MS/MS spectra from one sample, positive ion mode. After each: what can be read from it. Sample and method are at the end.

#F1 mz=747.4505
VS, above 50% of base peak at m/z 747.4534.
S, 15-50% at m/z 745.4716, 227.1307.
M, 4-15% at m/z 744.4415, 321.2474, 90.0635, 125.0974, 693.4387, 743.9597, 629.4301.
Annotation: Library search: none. No formula scored well. RT 6.0 min.

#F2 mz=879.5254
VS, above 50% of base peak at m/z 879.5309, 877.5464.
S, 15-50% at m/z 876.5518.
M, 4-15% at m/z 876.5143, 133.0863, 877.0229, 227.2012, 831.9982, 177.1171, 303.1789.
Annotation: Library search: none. No formula scored well. Low-mass fragments fit 133.0863 C6H13O3+. RT 6.0 min.

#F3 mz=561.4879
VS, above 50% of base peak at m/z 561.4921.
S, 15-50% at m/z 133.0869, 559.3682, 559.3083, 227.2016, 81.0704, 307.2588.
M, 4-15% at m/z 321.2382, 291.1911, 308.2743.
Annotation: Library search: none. No formula scored well. Low-mass fragments fit 81.0704 C6H9+. RT 6.1 min.

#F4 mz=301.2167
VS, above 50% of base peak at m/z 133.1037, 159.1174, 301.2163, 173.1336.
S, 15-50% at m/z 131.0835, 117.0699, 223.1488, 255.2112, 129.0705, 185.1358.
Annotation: The ion is C20H29O2+. RT 6.3 min.

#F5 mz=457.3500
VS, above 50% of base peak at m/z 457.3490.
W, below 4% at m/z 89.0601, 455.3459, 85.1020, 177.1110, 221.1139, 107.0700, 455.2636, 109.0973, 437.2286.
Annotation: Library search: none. No formula scored well. Low-mass fragments fit 107.0700 C4H11O3+, 89.0601 C4H9O2+. Often a marker: 89.0601 (polyethylene glycol unit); isomers are possible. RT 6.7 min.

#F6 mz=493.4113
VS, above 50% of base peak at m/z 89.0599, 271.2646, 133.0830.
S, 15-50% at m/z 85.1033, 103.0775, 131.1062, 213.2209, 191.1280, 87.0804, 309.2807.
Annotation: Ion formula probably C27H57O7+. A better scan would help confirm this. RT 7.3 min.

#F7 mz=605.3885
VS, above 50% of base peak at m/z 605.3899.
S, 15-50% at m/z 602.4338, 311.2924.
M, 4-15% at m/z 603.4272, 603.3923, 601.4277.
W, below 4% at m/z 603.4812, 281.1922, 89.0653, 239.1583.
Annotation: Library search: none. No formula scored well. RT 7.7 min.

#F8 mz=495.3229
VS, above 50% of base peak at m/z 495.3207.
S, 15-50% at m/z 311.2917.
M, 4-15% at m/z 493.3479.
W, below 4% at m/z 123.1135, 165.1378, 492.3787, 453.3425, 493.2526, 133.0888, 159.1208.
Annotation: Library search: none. No formula scored well. Low-mass fragments fit 165.1378 C10H17N2+. RT 7.8 min.

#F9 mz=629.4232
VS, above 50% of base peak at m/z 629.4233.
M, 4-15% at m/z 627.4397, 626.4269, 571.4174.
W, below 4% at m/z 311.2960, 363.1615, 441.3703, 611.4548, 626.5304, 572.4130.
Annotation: Ion formula probably C32H62NaO10+. The call may need more than this one scan. RT 7.9 min.

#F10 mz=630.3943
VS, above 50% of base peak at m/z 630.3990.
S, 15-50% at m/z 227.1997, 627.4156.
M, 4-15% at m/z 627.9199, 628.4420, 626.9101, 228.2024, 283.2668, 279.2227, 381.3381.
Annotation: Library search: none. No formula scored well. RT 8.3 min.

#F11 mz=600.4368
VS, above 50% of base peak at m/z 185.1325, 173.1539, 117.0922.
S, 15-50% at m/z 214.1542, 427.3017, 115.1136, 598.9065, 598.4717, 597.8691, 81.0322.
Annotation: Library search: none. No formula scored well. Low-mass fragments fit 173.1539 C10H21O2+. RT 8.5 min.

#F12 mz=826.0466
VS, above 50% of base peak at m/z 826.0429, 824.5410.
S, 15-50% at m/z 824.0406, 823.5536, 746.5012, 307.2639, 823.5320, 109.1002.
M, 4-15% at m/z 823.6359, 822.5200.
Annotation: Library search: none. No formula scored well. Low-mass fragments fit 109.1002 C8H13+. RT 8.8 min.

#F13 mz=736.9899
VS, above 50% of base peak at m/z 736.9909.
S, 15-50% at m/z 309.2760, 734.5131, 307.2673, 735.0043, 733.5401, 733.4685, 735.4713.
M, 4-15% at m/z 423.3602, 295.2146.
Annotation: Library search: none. No formula scored well. RT 9.0 min.

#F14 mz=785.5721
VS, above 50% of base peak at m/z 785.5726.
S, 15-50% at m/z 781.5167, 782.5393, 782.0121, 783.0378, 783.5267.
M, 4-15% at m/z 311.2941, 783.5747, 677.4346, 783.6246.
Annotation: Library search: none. No formula scored well. RT 9.2 min.
